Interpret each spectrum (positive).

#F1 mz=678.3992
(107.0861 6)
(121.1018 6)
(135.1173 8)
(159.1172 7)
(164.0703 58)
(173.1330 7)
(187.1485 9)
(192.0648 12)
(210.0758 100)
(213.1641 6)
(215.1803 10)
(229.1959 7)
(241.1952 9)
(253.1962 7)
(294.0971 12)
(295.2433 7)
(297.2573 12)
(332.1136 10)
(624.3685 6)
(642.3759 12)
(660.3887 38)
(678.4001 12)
Mass differences fit H2O to 660.3887. Tentative composition C40H56NO8+. Retention time: 7.0 min.

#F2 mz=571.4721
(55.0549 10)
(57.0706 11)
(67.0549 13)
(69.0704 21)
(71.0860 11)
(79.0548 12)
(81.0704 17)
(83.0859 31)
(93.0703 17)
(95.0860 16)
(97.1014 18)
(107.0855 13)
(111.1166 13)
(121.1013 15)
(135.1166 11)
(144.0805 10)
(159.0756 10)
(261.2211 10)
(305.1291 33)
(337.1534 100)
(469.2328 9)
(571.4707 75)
Ion formula C37H63O4+; adduct and structure open. This scan alone may not settle the call. Retention time: 7.1 min.

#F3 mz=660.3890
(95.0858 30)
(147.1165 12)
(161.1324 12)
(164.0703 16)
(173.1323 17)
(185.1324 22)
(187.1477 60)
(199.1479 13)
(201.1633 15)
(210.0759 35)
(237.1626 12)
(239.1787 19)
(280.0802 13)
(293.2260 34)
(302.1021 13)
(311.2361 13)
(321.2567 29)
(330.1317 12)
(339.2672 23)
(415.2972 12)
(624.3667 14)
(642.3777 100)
Mass differences fit H2O to 642.3777, 2 H2O to 624.3667. Tentative composition C40H54NO7+. Retention time: 7.1 min.

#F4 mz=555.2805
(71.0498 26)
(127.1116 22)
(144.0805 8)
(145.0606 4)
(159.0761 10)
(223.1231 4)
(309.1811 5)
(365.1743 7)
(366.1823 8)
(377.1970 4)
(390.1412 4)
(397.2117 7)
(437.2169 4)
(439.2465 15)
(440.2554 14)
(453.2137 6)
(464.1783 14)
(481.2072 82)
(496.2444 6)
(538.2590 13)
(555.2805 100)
Small ions: 159.0761 C6H11N2O3+, 145.0606 C5H9N2O3+, 144.0805 C10H10N+, 127.1116 C8H15O+. Retention time: 6.9 min.

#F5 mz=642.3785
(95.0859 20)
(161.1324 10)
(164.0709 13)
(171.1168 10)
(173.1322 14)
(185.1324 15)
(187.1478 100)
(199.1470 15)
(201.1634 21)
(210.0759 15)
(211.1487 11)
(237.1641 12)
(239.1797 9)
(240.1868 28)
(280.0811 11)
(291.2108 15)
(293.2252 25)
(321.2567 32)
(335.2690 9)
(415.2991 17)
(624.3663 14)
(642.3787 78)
Small ions: 173.1322 C13H17+, 171.1168 C13H15+, 161.1324 C12H17+. Candidate ion formulas, none certain: C40H52NO6+ (83% of fragment height). Retention time: 7.1 min.

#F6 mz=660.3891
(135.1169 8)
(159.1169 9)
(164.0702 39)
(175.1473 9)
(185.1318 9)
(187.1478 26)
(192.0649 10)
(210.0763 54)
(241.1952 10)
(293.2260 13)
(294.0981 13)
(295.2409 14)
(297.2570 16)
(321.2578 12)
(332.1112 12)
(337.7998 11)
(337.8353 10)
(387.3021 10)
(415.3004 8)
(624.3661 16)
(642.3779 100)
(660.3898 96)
Mass differences fit H2O to 642.3779. Tentative composition C40H54NO7+. Retention time: 7.0 min.

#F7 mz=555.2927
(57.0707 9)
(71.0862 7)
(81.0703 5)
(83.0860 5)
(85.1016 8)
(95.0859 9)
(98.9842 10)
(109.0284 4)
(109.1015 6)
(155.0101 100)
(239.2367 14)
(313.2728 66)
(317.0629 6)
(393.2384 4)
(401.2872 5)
Probably LPI 16:0, C25H49O12P, as [M+H-H2O]+. Retention time: 7.0 min.

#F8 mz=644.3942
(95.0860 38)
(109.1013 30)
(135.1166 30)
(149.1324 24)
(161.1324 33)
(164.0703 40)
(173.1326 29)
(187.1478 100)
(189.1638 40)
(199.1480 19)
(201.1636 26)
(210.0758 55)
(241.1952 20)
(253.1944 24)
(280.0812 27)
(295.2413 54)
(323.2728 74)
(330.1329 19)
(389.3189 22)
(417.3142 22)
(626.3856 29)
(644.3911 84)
Small ions: 173.1326 C13H17+, 161.1324 C12H17+, 149.1324 C11H17+, 135.1166 C10H15+, 109.1013 C8H13+. Candidate ion formulas, none certain: C40H54NO6+ (90% of fragment height). Retention time: 7.0 min.

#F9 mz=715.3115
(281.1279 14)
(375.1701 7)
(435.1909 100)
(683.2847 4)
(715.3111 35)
Candidate ion formulas, none certain: C42H43N4O7+ (74% of fragment height). Retention time: 7.0 min.

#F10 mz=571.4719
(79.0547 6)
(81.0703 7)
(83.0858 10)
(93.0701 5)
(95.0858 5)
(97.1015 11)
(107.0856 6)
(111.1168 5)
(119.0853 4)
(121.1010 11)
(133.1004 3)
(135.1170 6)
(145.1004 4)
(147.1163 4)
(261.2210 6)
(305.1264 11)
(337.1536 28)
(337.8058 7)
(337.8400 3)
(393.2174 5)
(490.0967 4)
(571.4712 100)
Ion formula C37H63O4+; adduct and structure open. This scan alone may not settle the call. Retention time: 7.1 min.

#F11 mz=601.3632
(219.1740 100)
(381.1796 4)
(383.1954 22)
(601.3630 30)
Candidate ion formulas, none certain: C37H49N2O5+ (93% of fragment height). Retention time: 6.9 min.

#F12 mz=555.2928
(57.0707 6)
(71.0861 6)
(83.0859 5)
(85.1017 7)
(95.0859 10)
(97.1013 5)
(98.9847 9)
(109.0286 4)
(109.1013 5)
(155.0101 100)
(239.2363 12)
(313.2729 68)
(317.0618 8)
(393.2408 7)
Probably LPI 16:0, C25H49O12P, as [M+H-H2O]+. Retention time: 7.0 min.

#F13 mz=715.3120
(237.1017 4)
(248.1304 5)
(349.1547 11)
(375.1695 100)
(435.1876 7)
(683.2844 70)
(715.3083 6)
Mass differences fit CH4O to 683.2844. Candidate ion formulas, none certain: C42H43N4O7+ (88% of fragment height). Retention time: 7.0 min.

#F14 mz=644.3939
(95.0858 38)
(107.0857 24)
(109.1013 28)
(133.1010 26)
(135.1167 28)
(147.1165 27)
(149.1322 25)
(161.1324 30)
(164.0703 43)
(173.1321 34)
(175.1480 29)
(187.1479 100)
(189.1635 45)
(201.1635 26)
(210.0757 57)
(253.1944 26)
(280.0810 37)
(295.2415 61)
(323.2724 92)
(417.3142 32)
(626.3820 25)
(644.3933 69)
Mass differences fit H2O to 626.3820. Small ions: 173.1321 C13H17+, 161.1324 C12H17+, 149.1322 C11H17+, 147.1165 C11H15+, 135.1167 C10H15+, 133.1010 C10H13+, 109.1013 C8H13+, 95.0858 C7H11+. Candidate ion formulas, none certain: C40H54NO6+ (100% of fragment height). Retention time: 7.1 min.

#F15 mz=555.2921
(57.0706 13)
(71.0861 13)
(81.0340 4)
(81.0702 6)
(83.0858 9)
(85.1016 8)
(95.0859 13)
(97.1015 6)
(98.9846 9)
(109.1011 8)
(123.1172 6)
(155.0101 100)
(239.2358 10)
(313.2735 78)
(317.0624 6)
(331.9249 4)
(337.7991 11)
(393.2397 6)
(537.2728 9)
Probably LPI 16:0, C25H49O12P, as [M+H-H2O]+. Retention time: 7.0 min.

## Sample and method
Organism: Phyla scaberrima
Instrument: Orbitrap Fusion
Study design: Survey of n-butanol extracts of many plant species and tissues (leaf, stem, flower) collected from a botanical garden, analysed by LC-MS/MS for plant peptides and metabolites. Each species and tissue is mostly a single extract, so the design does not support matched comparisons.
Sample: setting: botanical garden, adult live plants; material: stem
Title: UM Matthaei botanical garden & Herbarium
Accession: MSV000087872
